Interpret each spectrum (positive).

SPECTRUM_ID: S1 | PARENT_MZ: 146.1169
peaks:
70.0642;566 C4H8N+ (C3H8O2 lost)
84.0432;2017 C4H6NO+ (C3H10O lost)
84.0798;3135 C5H10N+ (C2H6O2 lost)
85.0867;1149
86.0957;10000 C5H12N+ (C2H4O2 lost)
87.0432;677 C4H7O2+ (C3H9N lost)
87.0970;620
91.0546;583
98.0956;4883 C6H12N+ (CH4O2 lost)
99.0989;1261
100.1125;434 C6H14N+ (CH2O2 lost)
113.0289;552
128.1055;634 C7H14NO+ (H2O lost)
144.1014;3491
146.1166;623 C7H16NO2+ (precursor)
$$$$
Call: Best ion formula, uncertain: C7H16NO2+. Confidence 0.87. It comes off at 15 s.

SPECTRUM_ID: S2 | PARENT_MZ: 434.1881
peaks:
112.0385;523 C5H6NO2+
112.1105;537 C7H14N+
127.0856;1667 C6H11N2O+
151.0851;500 C8H11N2O+
159.0587;899 C6H11N2OS+
169.0961;4644 C8H13N2O2+
183.1114;479 C9H15N2O2+
198.1602;490
201.0682;2944
215.0850;595
240.1690;629 C12H22N3O2+ (C5H10N2O2S2 lost)
257.1937;792
266.1014;492 C14H20NS2+ (C3H12N4O4 lost)
272.1124;550 C13H22NOS2+ (C4H10N4O3 lost)
272.1412;870 C12H22N3O2S+ (C5H10N2O2S lost)
281.1457;498 C10H25N4OS2+ (C7H7NO3 lost)
289.1685;844 C12H25N4O2S+ (C5H7NO2S lost)
304.1174;630 C11H20N4O4S+•
306.1280;662 C12H24N3O2S2+ (C5H8N2O2 lost)
323.1570;1503
324.1569;515
374.1646;945 C15H28N5O2S2+ (C2H4O2 lost)
375.1505;498 C15H27N4O3S2+ (C2H5NO lost)
392.1782;1616
393.1793;502
416.1809;1009
417.1654;820
434.1889;10000 C17H32N5O4S2+ (precursor)
$$$$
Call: Ion C17H32N5O4S2+, likely [M+H]+ of C17H31N5O4S2; structure open. This scan alone may not settle the call. Confidence 0.80. It comes off at 27 s.

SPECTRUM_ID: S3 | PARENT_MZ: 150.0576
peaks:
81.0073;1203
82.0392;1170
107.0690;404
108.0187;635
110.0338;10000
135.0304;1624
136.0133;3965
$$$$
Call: Best ion formula, uncertain: C5H12NO2S+. Much of the strong signal is not assigned to this ion. It comes off at 20 s.

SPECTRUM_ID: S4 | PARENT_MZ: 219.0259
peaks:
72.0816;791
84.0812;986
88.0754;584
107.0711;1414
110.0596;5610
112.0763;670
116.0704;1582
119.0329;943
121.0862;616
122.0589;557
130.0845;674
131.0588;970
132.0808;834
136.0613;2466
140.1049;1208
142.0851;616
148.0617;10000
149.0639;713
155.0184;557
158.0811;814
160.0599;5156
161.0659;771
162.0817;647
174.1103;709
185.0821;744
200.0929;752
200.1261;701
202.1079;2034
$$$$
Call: Best ion formula, uncertain: C9H8NaO5+. May be an in-source fragment. Much of the strong signal is not assigned to this ion. It comes off at 15 s.

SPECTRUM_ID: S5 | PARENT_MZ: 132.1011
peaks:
69.0688;2507 C5H9+ (CH5NO2 lost)
84.0792;474
86.0956;10000 C5H12N+ (CH2O2 lost)
87.1005;1204
105.0718;479
120.0576;434
$$$$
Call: [M+H]+ of C6H13NO2; a weak lead is Leucine, CC(C)CC(N)C(=O)O or something close to it. Likely class: Carboxylic acids and derivatives. Confidence 0.62. It comes off at 20 s.
Possible structures for C6H13NO2 [M+H]+ (probability): 62% Leucine, CC(C)CC(N)C(=O)O | 5% Isoleucine, CCC(C)C(N)C(=O)O | 33% none of these

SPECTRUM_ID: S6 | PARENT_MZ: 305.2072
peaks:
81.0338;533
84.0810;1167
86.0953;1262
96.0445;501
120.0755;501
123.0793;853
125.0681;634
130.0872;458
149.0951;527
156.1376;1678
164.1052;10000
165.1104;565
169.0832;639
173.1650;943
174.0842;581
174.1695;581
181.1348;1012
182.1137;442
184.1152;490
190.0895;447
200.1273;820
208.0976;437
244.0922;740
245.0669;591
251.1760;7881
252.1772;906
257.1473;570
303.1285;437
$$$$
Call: Low-mass fragments fit 156.1376 C9H18NO+. It comes off at 33 s.

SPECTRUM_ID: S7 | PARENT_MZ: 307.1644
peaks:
83.0845;599 C6H11+
96.0821;472
123.0450;672
123.0797;660
124.0738;2103
126.0912;2175 C7H12NO+ (C9H11NO3 lost)
136.0749;5781 C8H10NO+ (C8H13NO3 lost)
138.0904;4812 C8H12NO+ (C8H11NO3 lost)
152.0692;737 C8H10NO2+ (C8H13NO2 lost)
164.0698;10000 C9H10NO2+ (C7H13NO2 lost)
165.0730;605
166.0865;2742
182.0799;466 C9H12NO3+ (C7H11NO lost)
189.0517;522
233.0668;909
$$$$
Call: Best ion formula, uncertain: C16H23N2O4+. This scan alone may not settle the call. Confidence 0.75. It comes off at 235 s.

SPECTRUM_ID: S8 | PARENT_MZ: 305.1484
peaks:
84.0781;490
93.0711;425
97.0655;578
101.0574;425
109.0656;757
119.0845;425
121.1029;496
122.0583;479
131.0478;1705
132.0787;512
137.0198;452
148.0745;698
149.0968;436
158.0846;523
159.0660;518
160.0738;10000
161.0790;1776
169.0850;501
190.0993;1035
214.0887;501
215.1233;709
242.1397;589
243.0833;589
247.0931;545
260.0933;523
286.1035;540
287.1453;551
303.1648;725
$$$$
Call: Best ion formula, uncertain: C16H21N2O4+. This scan alone may not settle the call. It comes off at 208 s.

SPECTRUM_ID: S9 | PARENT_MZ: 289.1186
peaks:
111.0795;544 C7H11O+ (C8H6N2O3 lost)
121.1018;660
130.0634;578
149.0705;444 C8H9N2O+ (C7H8O3 lost)
183.0934;541
213.1021;1350 C13H13N2O+ (C2H4O3 lost)
227.0780;423
229.0969;10000 C13H13N2O2+ (C2H4O2 lost)
230.1027;6973
231.1079;942
243.1132;1487
244.1170;562
245.1226;590
271.1060;696 C15H15N2O3+ (H2O lost)
289.1176;4226 C15H17N2O4+ (precursor)
$$$$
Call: Ion C15H17N2O4+, likely [M+H]+ of C15H16N2O4; structure open. Confidence 0.77. It comes off at 216 s.

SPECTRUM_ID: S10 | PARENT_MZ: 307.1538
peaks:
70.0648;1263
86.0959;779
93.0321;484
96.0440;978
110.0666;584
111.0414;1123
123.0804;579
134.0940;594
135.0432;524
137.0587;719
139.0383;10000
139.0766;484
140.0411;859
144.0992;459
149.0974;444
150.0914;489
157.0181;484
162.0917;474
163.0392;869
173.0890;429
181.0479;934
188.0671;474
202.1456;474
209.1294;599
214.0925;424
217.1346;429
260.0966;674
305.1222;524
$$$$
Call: Low-mass fragments fit 139.0383 C7H7O3+, 96.0440 C5H6NO+, 86.0959 C5H12N+, 70.0648 C4H8N+. It comes off at 190 s.

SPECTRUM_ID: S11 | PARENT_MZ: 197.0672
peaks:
112.0488;643
123.0798;573
140.0446;10000 C5H6N3O2+ (C2H3NO lost)
182.0428;1204 C6H6N4O3+•
197.0672;1732
$$$$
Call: Tentatively 1,7-dimethyluric acid, Cn1c(=O)[nH]c2[nH]c(=O)n(C)c2c1=O (C7H8N4O3, [M+H]+). Likely class: Imidazopyrimidines. Confidence 0.57. It comes off at 53 s.
Possible structures for C7H8N4O3 [M+H]+ (probability): 57% 1,7-dimethyluric acid, Cn1c(=O)[nH]c2[nH]c(=O)n(C)c2c1=O | 3% 6,8-dihydroxy-3,7-dimethylpurin-2-one, Cn1c(=O)[nH]c(=O)c2c1[nH]c(=O)n2C | 40% none of these

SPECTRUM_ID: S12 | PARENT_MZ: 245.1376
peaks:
91.0538;2583 C7H7+ (C5H14O5 lost)
93.0690;604 C7H9+ (C5H12O5 lost)
105.0690;1072 C8H9+ (C4H12O5 lost)
107.0847;1102 C8H11+ (C4H10O5 lost)
109.0648;568 C7H9O+ (C5H12O4 lost)
109.1003;790 C8H13+ (C4H8O5 lost)
117.0679;770
119.0847;10000 C9H11+ (C3H10O5 lost)
120.0889;1321
121.1008;3171
122.1039;486
123.0788;436
125.0601;720
131.0853;893 C10H11+ (C2H10O5 lost)
133.1013;2551 C10H13+ (C2H8O5 lost)
134.1042;594
135.1162;855 C10H15+ (C2H6O5 lost)
137.0957;3450 C9H13O+ (C3H8O4 lost)
138.0987;782
145.0995;1112 C11H13+ (CH8O5 lost)
147.0781;527
149.0952;1254 C10H13O+ (C2H8O4 lost)
161.0944;1591 C11H13O+ (CH8O4 lost)
162.0990;410
163.1109;1403 C11H15O+ (CH6O4 lost)
165.0900;932 C10H13O2+ (C2H8O3 lost)
179.1067;1368 C11H15O2+ (CH6O3 lost)
191.1064;407 C12H15O2+ (3 H2O lost)
$$$$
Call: Best ion formula, uncertain: C12H21O5+. Confidence 0.65. It comes off at 209 s.

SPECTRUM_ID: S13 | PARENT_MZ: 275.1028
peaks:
84.0800;2480 C5H10N+ (C9H5NO4 lost)
93.0690;600 C7H9+ (C7H6N2O4 lost)
101.0601;808 C5H9O2+ (C9H6N2O2 lost)
112.0744;1444 C6H10NO+ (C8H5NO3 lost)
120.0773;630
121.1031;610
123.0787;676
130.0641;3589 C9H8N+ (C5H7NO4 lost)
130.0871;1144
139.0757;605
140.0483;717 C10H6N+ (C4H9NO4 lost)
153.0713;610
157.0744;1088 C10H9N2+ (C4H6O4 lost)
169.0787;2115
170.0898;544
197.0706;844
199.0869;1586
214.0844;580 C13H12NO2+ (CH3NO2 lost)
215.0810;10000 C12H11N2O2+ (C2H4O2 lost)
216.0870;3152
217.0916;997
229.0954;2318 C13H13N2O2+ (CH2O2 lost)
230.1071;1179
257.0957;1282
257.1272;3284
258.1310;651
259.1487;590
275.1012;859 C14H15N2O4+ (precursor)
$$$$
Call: Best ion formula, uncertain: C14H15N2O4+. Confidence 0.56. It comes off at 195 s.

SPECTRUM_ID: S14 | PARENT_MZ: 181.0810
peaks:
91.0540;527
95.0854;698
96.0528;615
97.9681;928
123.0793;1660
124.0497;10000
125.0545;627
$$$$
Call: Low-mass fragments fit 124.0497 C5H6N3O+, 95.0854 C7H11+, 91.0540 C7H7+. It comes off at 65 s.

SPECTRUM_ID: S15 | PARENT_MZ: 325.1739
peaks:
124.0747;784 C7H10NO+
136.0748;4351 C8H10NO+ (C8H15NO4 lost)
164.0698;10000 C9H10NO2+ (C7H15NO3 lost)
165.0739;909
182.0802;1061 C9H12NO3+ (C7H13NO2 lost)
$$$$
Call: Best ion formula, uncertain: C16H25N2O5+. This spectrum alone may not be enough to confirm it. Confidence 0.52. It comes off at 220 s.

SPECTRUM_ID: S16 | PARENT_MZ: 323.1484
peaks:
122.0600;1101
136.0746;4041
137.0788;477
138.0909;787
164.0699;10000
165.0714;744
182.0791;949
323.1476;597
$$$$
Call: Low-mass fragments fit 138.0909 C8H12NO+, 136.0746 C8H10NO+, 122.0600 C7H8NO+. It comes off at 218 s.

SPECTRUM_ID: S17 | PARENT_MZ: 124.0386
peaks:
78.0333;5259 C5H4N+ (CH2O2 lost)
79.0391;1348
79.0545;578
80.0495;9346 C5H6N+ (CO2 lost)
81.0520;594
96.0440;4158 C5H6NO+ (CO lost)
107.0701;526
109.0532;933
122.0217;638
124.0384;10000 C6H6NO2+ (precursor)
$$$$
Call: Likely nicotinic acid, O=C(O)c1cccnc1 (C6H5NO2, [M+H]+). Likely class: Pyridines and derivatives. Confidence 0.89. It comes off at 19 s.
Possible structures for C6H5NO2 [M+H]+ (probability): 89% nicotinic acid, O=C(O)c1cccnc1 | 11% none of these

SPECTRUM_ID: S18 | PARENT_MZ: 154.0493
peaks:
67.0475;464
78.0346;514
80.0490;1049 C5H6N+ (C2H2O3 lost)
82.0643;364 C5H8N+ (C2O3 lost)
92.0472;322
93.0690;347
95.0505;318
96.0415;489
97.0631;368
108.0441;4866 C6H6NO+ (CH2O2 lost)
109.0483;355
110.0586;2153 C6H8NO+ (CO2 lost)
122.0240;522
126.0537;2605 C6H8NO2+ (CO lost)
127.0578;627
139.0238;564
140.0338;548 C6H6NO3+ (CH2 lost)
154.0494;10000 C7H8NO3+ (precursor)
$$$$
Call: Ion C7H8NO3+, likely [M+H]+ of C7H7NO3; structure open. This scan alone may not settle the call. Confidence 0.90. It comes off at 35 s.
Possible structures for C7H7NO3 [M+H]+ (probability): 25% 5-Aminosalicylic acid, Nc1ccc(O)c(C(=O)O)c1 | 75% none of these

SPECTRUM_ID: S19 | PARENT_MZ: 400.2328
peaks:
79.0527;430
91.0535;528 C7H7+
105.0683;1044
119.0846;1265 C9H11+
121.1000;2124
130.0853;1024 C6H12NO2+
147.1163;10000 C11H15+
148.0958;996 C6H14NO3+
148.1192;854
165.1265;2505 C11H17O+
175.1113;703 C12H15O+
193.1216;2477 C12H17O2+
322.2008;1556 C18H28NO4+ (C2H6O3 lost)
$$$$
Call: Ion C20H34NO7+, likely [M+H]+ of C20H33NO7; structure open. Confidence 0.74. It comes off at 227 s.

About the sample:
Species named by the depositors: Homo sapiens
Mass spectrometer: maXis
Extract: ethanol
Method: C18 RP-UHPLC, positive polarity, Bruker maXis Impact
Project: CIAO C18-LC-MS/MS Positive Polarity
